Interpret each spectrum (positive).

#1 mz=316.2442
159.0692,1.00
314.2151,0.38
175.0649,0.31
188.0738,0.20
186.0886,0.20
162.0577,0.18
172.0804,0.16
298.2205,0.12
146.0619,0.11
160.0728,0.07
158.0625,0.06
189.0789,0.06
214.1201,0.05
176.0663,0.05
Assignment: Reads as calcium adduct ion (CaC15H36N2O2+). A better scan would help confirm this. Elutes at 311 s.

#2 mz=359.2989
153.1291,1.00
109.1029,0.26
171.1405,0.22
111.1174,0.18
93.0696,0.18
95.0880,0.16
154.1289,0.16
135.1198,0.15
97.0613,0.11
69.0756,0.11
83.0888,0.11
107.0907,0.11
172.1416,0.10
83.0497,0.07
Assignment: Tentative composition C24H39O2+. Elutes at 315 s.
Assigned peaks: m/z 83.0497 C5H7O+ | m/z 93.0696 C7H9+ | m/z 109.1029 C8H13+ | m/z 111.1174 C8H15+ | m/z 153.1291 C10H17O+

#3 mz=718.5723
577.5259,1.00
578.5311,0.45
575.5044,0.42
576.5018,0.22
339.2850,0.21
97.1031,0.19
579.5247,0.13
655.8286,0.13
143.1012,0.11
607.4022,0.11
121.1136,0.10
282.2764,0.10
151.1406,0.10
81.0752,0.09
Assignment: Tentative composition C40H81NO7P+. A better scan would help confirm this. Elutes at 513 s.
Assigned peaks: m/z 97.1031 C7H13+ | m/z 282.2764 C18H36NO+ | m/z 575.5044 C37H67O4+ | m/z 577.5259 C34H74O4P+

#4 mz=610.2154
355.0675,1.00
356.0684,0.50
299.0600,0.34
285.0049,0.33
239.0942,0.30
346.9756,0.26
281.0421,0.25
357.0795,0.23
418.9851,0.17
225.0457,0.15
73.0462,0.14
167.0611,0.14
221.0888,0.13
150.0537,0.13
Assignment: Reads as siloxane background ion. A better scan would help confirm this. Elutes at 492 s.

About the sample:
Organism or sample type: Pseudomonas aeruginosa
Instrument: microTOF LC
Run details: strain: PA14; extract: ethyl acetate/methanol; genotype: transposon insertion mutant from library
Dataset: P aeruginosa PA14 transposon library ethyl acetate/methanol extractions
